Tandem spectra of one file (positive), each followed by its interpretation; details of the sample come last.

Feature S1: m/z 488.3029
strong (>30%): 488.2980 [precursor]
medium (5-30%): 123.0395 125.0477 151.0034 167.1075 [C10H15O2+] 191.1058 196.0540 208.0821 [C7H14NO6+] 217.0741 221.0804 229.0792 241.1816 [C14H25O3+] 247.0618 [C13H11O5+] 260.1472 266.1035 [C13H16NO5+] 276.1552 [C14H23NNaO3+] 281.1349 311.1786 350.0864 413.2703 427.1530 470.2967
Best ion formula, uncertain: C26H43NNaO6+. This scan alone may not settle the call. Estimated probability 0.67. tR 179 s.

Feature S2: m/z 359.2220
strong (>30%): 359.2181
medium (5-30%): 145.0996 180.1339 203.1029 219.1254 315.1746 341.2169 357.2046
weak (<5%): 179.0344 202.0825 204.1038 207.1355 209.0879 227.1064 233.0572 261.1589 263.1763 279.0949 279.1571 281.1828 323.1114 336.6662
Best ion formula, uncertain: C22H31O4+. This scan alone may not settle the call. tR 197 s.

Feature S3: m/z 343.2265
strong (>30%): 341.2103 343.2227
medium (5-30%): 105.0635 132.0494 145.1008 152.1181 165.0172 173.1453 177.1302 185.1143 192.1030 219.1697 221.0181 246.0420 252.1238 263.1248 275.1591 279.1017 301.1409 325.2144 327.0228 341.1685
Best ion formula, uncertain: C20H32NaO3+. This ion alone may not settle the call. tR 202 s.

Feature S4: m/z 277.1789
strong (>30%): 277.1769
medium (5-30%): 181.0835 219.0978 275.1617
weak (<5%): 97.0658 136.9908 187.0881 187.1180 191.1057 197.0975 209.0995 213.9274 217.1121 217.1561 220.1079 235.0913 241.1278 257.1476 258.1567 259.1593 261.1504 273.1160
Best ion formula, uncertain: C17H25O3+. This scan alone may not settle the call. tR 205 s.

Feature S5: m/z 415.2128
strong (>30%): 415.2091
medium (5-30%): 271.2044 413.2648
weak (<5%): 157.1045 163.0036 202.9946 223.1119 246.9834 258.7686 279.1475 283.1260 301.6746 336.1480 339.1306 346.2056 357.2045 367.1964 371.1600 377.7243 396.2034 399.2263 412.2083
Best ion formula, uncertain: C22H32NaO6+. This scan alone may not settle the call. tR 220 s.

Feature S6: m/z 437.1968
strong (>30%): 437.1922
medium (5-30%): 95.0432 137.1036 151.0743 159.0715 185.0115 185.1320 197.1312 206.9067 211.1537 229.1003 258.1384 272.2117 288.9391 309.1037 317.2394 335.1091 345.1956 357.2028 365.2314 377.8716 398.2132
Best ion formula, uncertain: C24H30NaO6+. This ion alone may not settle the call. tR 226 s.

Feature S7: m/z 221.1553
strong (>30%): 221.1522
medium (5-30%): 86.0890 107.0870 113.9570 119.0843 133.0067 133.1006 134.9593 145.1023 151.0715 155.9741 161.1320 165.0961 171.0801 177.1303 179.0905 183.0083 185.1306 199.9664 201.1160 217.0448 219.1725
Best ion formula, uncertain: C14H21O2+. tR 228 s.

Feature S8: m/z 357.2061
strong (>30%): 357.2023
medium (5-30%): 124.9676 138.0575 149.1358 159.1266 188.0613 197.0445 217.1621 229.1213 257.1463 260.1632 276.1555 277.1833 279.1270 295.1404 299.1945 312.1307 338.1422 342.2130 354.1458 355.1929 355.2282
Best ion formula, uncertain: C20H30NaO4+. This scan alone may not settle the call. tR 233 s.

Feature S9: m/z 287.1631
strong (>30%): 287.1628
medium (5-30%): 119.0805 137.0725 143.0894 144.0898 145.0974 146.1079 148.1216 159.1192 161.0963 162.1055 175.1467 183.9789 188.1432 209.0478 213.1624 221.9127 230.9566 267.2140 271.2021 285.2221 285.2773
Best ion formula, uncertain: C18H23O3+. This scan alone may not settle the call. tR 255 s.

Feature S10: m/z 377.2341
strong (>30%): 127.0749 [C7H11O2+] 161.0975 [C11H13O+] 299.2004 [C20H27O2+ (C2H6O3 lost)]
medium (5-30%): 133.0990 139.1093 157.0963 169.0995 [C13H13+] 175.1440 197.1333 [C15H17+] 210.1427 211.1470 [C16H19+] 238.1683 239.1806 [C18H23+] 240.1823 257.1780 282.1975 299.1636 [C19H23O3+ (C3H10O2 lost)] 300.2018 317.2090 [C20H29O3+ (C2H4O2 lost)] 318.2160 342.2107 377.2313 [precursor]
Best ion formula, uncertain: C22H33O5+. Estimated probability 0.84. tR 296 s.

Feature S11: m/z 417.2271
strong (>30%): 357.2047 384.2287 417.2239 [precursor]
medium (5-30%): 315.1923 325.2098 [C20H30NaO2+ (C2H4O4 lost)] 339.1951 344.1902 358.2086 385.2338 414.2666
weak (<5%): 201.1232 [C12H18NaO+] 226.1305 241.1530 257.1510 295.1648 [C18H24NaO2+] 341.2118 349.0609 355.1631 355.1974 386.2239 413.2536 415.1958
Best ion formula, uncertain: C22H34NaO6+. This scan alone may not settle the call. Estimated probability 0.67. tR 308 s.

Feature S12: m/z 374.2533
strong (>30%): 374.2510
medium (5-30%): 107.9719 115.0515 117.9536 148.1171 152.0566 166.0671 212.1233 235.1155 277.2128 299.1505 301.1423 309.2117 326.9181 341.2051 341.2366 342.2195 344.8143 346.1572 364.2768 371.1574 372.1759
Best ion formula, uncertain: C23H36NOS+. This scan alone may not settle the call. tR 326 s.

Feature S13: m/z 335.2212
strong (>30%): 135.0777 [C7H12NaO+] 206.1268
medium (5-30%): 105.0716 [C8H9+] 117.0691 167.1125 169.0787 205.1182 [C11H18NaO2+] 207.1319 208.1450 223.1321 238.1155 240.0946 247.1317 [C13H20NaO3+ (C5H12O lost)] 281.1481 286.1512 297.1803 317.2066 [C18H30NaO3+ (H2O lost)] 335.2201 [precursor]
weak (<5%): 119.0847 129.9872 136.0820 235.1298 [C12H20NaO3+]
Ion C18H32NaO4+, likely [M+Na]+ of C18H32O4; structure open. Estimated probability 0.71. tR 337 s.

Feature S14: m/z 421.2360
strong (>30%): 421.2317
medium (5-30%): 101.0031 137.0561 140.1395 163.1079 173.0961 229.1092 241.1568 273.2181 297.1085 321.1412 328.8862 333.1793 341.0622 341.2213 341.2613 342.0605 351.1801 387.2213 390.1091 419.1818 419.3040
Best ion formula, uncertain: C18H39NaO7P+. This scan alone may not settle the call. tR 341 s.

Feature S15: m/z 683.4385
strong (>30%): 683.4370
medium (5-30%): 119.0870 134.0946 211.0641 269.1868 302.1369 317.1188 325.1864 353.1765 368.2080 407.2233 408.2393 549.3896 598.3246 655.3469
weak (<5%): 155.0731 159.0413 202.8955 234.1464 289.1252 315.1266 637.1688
Best ion formula, uncertain: C35H64NaO11+. This ion alone may not settle the call. tR 372 s.

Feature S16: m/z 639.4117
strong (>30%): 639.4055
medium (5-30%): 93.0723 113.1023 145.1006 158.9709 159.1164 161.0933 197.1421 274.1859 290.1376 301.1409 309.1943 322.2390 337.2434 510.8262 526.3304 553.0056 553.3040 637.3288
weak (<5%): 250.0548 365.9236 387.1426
Best ion formula, uncertain: C33H60NaO10+. This ion alone may not settle the call. tR 375 s.

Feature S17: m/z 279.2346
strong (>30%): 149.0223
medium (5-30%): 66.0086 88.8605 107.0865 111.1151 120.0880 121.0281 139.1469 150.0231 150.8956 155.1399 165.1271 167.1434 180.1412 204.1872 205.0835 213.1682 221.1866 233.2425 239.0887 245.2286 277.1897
Best ion formula, uncertain: C18H31O2+. This scan alone may not settle the call. Much of the strong signal is not assigned to this ion. tR 375 s.

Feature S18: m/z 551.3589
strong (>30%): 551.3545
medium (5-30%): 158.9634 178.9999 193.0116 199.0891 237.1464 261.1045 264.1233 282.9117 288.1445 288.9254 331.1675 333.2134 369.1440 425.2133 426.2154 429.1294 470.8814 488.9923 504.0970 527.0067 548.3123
Best ion formula, uncertain: C29H52NaO8+. This ion alone may not settle the call. tR 378 s.

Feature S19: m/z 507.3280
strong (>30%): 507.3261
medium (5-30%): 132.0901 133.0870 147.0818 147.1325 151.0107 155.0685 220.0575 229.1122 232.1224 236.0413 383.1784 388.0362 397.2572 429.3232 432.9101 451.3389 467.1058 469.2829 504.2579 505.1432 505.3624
Best ion formula, uncertain: C29H47O7+. This scan alone may not settle the call. tR 378 s.

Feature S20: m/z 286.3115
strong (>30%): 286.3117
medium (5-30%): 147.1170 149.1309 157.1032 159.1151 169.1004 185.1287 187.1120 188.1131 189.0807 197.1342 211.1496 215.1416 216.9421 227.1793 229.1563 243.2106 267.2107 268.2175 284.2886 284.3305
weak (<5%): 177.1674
Best ion formula, uncertain: C18H40NO+. This scan alone may not settle the call. tR 389 s.

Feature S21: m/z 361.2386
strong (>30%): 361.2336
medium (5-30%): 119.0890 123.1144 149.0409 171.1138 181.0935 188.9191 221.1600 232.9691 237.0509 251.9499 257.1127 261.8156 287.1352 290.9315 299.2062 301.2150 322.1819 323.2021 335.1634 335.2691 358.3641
Best ion formula, uncertain: C22H33O4+. This ion alone may not settle the call. tR 402 s.

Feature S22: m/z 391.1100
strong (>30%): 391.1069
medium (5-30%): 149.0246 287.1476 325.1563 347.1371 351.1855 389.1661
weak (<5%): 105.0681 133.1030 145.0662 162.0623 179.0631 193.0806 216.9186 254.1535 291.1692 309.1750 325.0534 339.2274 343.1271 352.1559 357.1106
Best ion formula, uncertain: C21H21NaO4P+. This ion alone may not settle the call. tR 416 s.

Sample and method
Organism: Cyanobacteria
Acquired on: maXis
Preparation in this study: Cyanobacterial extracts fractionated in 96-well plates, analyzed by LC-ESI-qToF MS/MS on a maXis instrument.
Method: LC-ESI-qToF MS/MS, maXis
Dataset: Cyanobacteria
